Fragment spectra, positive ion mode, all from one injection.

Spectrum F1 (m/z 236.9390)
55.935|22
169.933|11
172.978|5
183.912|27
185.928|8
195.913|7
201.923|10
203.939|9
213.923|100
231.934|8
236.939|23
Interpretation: Reads as inorganic or metal-containing ion. Estimated probability 0.80. Elutes at 3.4 min.

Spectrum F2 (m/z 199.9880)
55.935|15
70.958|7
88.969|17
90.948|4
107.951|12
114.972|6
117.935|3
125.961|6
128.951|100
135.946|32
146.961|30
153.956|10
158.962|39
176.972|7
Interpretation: Reads as inorganic or metal-containing ion. Estimated probability 0.80. Elutes at 3.5 min.

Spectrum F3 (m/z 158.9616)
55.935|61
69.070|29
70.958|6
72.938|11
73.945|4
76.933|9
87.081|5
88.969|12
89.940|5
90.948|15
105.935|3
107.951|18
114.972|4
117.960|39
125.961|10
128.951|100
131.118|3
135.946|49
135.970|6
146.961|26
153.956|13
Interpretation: Reads as inorganic or metal-containing ion. Estimated probability 0.80. Elutes at 3.5 min.

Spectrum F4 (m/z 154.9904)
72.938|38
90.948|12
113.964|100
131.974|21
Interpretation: Reads as inorganic or metal-containing ion. Estimated probability 0.80. Elutes at 3.6 min.

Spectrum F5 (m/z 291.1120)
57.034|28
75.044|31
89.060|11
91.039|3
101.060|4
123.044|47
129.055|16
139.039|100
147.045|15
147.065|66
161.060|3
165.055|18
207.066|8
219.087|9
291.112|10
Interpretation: Fragments with one fitting formula: 147.065 C6H11O4+, 139.039 C7H7O3+, 129.055 C6H9O3+, 123.044 C7H7O2+, 89.060 C4H9O2+, 75.044 C3H7O2+, 57.034 C3H5O+. Ranked ion formulas (unconfirmed): C10H19N4O4S+ 0.10. Elutes at 3.7 min.

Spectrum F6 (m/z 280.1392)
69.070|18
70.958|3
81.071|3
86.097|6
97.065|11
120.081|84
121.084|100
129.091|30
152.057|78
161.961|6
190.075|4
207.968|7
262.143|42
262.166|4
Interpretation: Fragments with one fitting formula: 129.091 C7H13O2+, 97.065 C6H9O+, 86.097 C5H12N+, 69.070 C5H9+. Elutes at 3.7 min.

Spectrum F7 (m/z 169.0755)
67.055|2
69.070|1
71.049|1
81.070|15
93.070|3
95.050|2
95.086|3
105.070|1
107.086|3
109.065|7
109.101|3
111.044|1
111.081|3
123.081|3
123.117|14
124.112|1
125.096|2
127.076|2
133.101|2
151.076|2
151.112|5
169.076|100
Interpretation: Fragments with one fitting formula: 127.076 C7H11O2+, 123.081 C8H11O+, 111.081 C7H11O+, 111.044 C6H7O2+, 109.065 C7H9O+, 105.070 C8H9+, 95.086 C7H11+, 95.050 C6H7O+, 93.070 C7H9+, 67.055 C5H7+. Elutes at 3.8 min.

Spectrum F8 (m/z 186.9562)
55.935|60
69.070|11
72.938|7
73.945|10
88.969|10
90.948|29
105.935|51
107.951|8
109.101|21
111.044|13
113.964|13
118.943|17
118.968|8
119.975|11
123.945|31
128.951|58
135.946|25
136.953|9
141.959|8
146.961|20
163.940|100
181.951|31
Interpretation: Reads as inorganic or metal-containing ion. Estimated probability 0.80. Elutes at 3.9 min.

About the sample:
Acquired on: Q Exactive
Material: Pickles
Method: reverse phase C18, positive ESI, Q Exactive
Extract: methanol-water 1:1
Dataset: Burger ingredients common human diet
Tags: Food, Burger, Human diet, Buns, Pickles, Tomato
